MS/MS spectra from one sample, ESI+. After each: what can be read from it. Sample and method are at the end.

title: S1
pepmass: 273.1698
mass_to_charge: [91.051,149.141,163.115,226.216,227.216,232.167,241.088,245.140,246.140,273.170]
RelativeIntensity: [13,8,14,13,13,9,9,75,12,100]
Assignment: Best ion formula, uncertain: C14H25O5+. A better scan would help confirm this. Observed at 4.5 min.

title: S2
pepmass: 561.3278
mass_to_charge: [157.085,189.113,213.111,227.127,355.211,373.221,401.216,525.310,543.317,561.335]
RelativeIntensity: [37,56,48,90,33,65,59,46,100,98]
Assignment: Neutral losses: H2O to 543.317. Observed at 5.2 min.

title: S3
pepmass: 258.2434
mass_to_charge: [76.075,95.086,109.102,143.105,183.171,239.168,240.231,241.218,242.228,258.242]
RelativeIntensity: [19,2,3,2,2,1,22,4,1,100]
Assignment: Neutral losses: NH3 to 241.218, H2O to 240.231. Ion C15H32NO2+, likely [M+H]+ of C15H31NO2; structure open. A better scan would help confirm this. (p = 0.82). Observed at 5.7 min.
Structure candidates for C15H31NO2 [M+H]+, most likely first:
- Lauric isopropanolamide, CCCCCCCCCCCC(=O)NCC(C)O, p=0.19
- N-(3-hydroxypropyl)dodecanamide, CCCCCCCCCCCC(=O)NCCCO, p=0.08
- not listed, p=0.73

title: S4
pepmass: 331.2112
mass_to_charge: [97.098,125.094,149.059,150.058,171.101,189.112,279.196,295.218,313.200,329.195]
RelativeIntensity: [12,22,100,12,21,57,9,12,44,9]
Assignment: Neutral losses: H2O to 313.200. Observed at 4.9 min.

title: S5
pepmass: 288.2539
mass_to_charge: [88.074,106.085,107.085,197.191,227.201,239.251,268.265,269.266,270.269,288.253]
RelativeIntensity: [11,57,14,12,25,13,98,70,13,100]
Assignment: Neutral losses: C3H9NO2 to 197.191. Best ion formula, uncertain: C16H34NO3+. Observed at 5.5 min.

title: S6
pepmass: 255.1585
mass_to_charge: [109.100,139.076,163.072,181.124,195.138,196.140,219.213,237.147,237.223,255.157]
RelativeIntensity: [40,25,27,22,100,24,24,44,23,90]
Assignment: Neutral losses: H2O to 237.147, C2H4O2 to 195.138, C6H10O4 to 109.100. Best ion formula, uncertain: C14H23O4+. Observed at 4.7 min.

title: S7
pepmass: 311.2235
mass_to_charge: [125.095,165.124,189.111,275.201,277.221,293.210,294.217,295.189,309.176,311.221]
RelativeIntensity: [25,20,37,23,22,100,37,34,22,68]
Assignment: Neutral losses: 2 H2O to 275.201. Ion formula C18H31O4+; adduct and structure open. A better scan would help confirm this. Observed at 4.6 min.

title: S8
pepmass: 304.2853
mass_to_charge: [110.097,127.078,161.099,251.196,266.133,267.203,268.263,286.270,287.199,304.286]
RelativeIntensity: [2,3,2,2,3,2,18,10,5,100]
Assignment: Neutral losses: 2 H2O to 268.263. Best ion formula, uncertain: C17H38NO3+. Observed at 5.3 min.

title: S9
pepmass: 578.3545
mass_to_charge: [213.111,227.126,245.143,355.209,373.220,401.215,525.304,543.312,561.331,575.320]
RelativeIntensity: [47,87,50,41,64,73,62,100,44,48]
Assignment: Ion formula C28H52NO11+; adduct and structure open. A better scan would help confirm this. (p = 0.92). Observed at 5.2 min.

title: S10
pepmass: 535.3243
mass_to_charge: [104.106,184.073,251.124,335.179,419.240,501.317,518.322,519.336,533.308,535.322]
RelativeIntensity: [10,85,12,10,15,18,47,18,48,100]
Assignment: By mass alone: 104.106 C5H14NO+. Observed at 4.9 min.

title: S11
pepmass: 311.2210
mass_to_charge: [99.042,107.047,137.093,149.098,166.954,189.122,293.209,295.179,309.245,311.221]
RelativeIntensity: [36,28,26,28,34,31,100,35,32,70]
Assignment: Neutral losses: H2O to 293.209. Best ion formula, uncertain: C18H31O4+. Much of the strong signal is not assigned to this ion. Observed at 4.7 min.

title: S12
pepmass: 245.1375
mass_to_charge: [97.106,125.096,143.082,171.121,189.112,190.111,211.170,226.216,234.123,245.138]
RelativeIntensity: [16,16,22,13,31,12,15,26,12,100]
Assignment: Best ion formula, uncertain: C12H21O5+. A better scan would help confirm this. Observed at 4.5 min.

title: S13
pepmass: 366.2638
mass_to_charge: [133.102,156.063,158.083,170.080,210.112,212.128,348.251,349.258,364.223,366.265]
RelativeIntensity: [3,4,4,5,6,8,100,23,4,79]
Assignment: Neutral losses: H2O to 348.251. Best ion formula, uncertain: C21H36NO4+. (p = 0.61). Observed at 5.1 min.

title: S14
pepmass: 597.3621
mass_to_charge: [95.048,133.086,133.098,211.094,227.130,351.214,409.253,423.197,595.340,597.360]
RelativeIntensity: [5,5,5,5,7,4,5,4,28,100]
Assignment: Unknown. Observed at 5.1 min.

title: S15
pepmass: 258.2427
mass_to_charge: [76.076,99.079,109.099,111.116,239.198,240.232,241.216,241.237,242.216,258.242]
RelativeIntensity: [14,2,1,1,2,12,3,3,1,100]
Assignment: Neutral losses: NH3 to 241.216, H2O to 240.232. Tentatively Lauric isopropanolamide, CCCCCCCCCCCC(=O)NCC(C)O or a related isomer (C15H31NO2, [M+H]+). (p = 0.51). Observed at 5.7 min.
Structure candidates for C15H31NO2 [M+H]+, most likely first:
- Lauric isopropanolamide, CCCCCCCCCCCC(=O)NCC(C)O, p=0.51
- not listed, p=0.49

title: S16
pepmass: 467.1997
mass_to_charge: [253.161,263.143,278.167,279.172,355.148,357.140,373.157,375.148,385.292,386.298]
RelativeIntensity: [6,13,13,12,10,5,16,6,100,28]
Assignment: Ion C25H33ClFO5+, likely [M+H]+ of C25H32ClFO5; structure open. Much of the strong signal is not assigned to this ion. Observed at 5.8 min.

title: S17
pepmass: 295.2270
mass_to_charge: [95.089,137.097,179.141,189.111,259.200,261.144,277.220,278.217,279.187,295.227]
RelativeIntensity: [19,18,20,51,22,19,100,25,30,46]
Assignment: Best ion formula, uncertain: C18H31O3+. Much of the strong signal is not assigned to this ion. Observed at 4.4 min.

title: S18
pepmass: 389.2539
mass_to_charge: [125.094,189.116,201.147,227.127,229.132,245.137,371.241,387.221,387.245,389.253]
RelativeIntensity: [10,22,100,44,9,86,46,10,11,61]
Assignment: Neutral losses: H2O to 371.241. Best ion formula, uncertain: C20H37O7+. Observed at 5.7 min.

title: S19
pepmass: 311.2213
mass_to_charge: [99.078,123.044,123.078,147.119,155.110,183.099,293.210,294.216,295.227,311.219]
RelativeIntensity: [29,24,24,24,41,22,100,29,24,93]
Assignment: Neutral losses: H2O to 293.210. Ion C18H31O4+, likely [M+H]+ of C18H30O4; structure open. Much of the strong signal is not assigned to this ion. Observed at 4.6 min.

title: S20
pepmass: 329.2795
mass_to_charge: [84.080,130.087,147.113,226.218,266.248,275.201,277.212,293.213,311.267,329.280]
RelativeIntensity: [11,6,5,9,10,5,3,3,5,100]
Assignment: Neutral losses: H2O to 311.267. Ion formula C18H37N2O3+; adduct and structure open. Observed at 4.8 min.

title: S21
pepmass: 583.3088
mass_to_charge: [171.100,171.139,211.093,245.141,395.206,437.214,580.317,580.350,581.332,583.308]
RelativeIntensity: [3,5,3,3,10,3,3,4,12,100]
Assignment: Ion formula C28H48NaO11+; adduct and structure open. This ion alone may not settle the call. Observed at 5.2 min.

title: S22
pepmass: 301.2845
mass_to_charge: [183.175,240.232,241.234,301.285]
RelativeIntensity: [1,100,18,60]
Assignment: Likely lauramidopropyl dimethylamine oxide, CCCCCCCCCCCC(=O)NCCC[N+](C)(C)[O-] or a close isomer (C17H36N2O2, [M+H]+). (p = 0.76). Observed at 4.9 min.
Structure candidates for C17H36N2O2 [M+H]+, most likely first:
- lauramidopropyl dimethylamine oxide, CCCCCCCCCCCC(=O)NCCC[N+](C)(C)[O-], p=0.76
- not listed, p=0.24

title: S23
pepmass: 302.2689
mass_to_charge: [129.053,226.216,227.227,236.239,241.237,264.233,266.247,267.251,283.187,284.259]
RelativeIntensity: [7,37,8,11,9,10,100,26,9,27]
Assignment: Neutral losses: H2O to 284.259, 2 H2O to 266.247. Ion C17H36NO3+, likely [M+H]+ of C17H35NO3; structure open. (p = 0.80). Observed at 4.8 min.
Structure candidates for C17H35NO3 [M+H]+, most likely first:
- 2-dodecyl-5-(hydroxymethyl)pyrrolidine-3,4-diol, CCCCCCCCCCCCC1NC(CO)C(O)C1O, p=0.06
- 14-(2-hydroxypropylamino)tetradecanoic acid, CC(O)CNCCCCCCCCCCCCCC(=O)O, p=0.05
- 2-(hydroxymethyl)-6-undecylpiperidine-3,4-diol, CCCCCCCCCCCC1CC(O)C(O)C(CO)N1, p=0.03
- not listed, p=0.86

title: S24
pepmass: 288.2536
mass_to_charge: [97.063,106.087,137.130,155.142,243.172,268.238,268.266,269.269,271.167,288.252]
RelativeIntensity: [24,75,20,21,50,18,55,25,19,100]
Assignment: Best ion formula, uncertain: C16H34NO3+. Observed at 5.5 min.

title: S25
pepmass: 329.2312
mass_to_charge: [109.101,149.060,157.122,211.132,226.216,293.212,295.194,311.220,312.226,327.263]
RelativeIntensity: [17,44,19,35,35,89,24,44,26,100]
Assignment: Neutral losses: H2O to 311.220. Best ion formula, uncertain: C18H33O5+. (p = 0.88). Observed at 4.7 min.

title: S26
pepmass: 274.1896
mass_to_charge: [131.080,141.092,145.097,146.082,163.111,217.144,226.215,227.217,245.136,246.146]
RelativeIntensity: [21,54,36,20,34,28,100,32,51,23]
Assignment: Unknown. Observed at 4.4 min.

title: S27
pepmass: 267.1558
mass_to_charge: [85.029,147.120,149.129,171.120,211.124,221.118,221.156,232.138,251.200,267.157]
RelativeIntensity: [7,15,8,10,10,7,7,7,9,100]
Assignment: By mass alone: 85.029 C4H5O2+. Observed at 5.2 min.

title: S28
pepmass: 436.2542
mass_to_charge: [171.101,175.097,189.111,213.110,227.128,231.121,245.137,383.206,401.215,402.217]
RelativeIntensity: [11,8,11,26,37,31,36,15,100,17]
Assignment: Neutral losses: H2O + NH3 to 401.215. Best ion formula, uncertain: C20H38NO9+. Observed at 4.3 min.

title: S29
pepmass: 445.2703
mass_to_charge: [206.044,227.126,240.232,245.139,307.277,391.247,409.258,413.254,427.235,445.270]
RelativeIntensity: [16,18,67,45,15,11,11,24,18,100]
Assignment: Likely CCCCCCCCCCCC(=O)NCCC[N+](C)(C)CC(O)CS(=O)(=O)[O-] or a close isomer (C20H42N2O5S, [M+Na]+). A better scan would help confirm this. (p = 0.73). Observed at 4.9 min.
Structure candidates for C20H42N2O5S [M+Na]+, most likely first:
- CCCCCCCCCCCC(=O)NCCC[N+](C)(C)CC(O)CS(=O)(=O)[O-], p=0.73
- not listed, p=0.27

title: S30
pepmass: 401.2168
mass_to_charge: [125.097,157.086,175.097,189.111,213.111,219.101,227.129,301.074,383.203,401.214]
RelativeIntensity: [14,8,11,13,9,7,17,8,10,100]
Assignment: Best ion formula, uncertain: C20H33O8+. A better scan would help confirm this. Observed at 4.2 min.

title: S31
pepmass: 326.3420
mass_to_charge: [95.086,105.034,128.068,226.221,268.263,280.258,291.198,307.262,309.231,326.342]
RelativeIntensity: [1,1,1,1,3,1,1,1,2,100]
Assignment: Best ion formula, uncertain: C21H44NO+. A better scan would help confirm this. Observed at 5.6 min.

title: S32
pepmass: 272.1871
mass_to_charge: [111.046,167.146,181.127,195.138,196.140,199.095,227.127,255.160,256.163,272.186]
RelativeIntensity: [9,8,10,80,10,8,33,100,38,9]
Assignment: Neutral losses: NH3 to 255.160, C2H7N to 227.127. Best ion formula, uncertain: C14H26NO4+. A better scan would help confirm this. (p = 0.76). Observed at 4.6 min.

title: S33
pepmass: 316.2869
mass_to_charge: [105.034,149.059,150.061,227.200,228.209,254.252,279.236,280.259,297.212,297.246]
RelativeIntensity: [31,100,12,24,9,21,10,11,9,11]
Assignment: Best ion formula, uncertain: C18H38NO3+. A better scan would help confirm this. Observed at 5.4 min.

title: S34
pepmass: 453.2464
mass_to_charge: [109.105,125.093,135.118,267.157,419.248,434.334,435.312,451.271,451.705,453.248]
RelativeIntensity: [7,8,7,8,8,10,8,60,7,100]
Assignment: By mass alone: 135.118 C10H15+. Observed at 5.0 min.

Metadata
Study organism: Homo sapiens
Acquired on: maXis
Preparation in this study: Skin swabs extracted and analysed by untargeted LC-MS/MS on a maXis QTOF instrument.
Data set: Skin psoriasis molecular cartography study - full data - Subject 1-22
Keywords: Skin, Psoriasis
MassIVE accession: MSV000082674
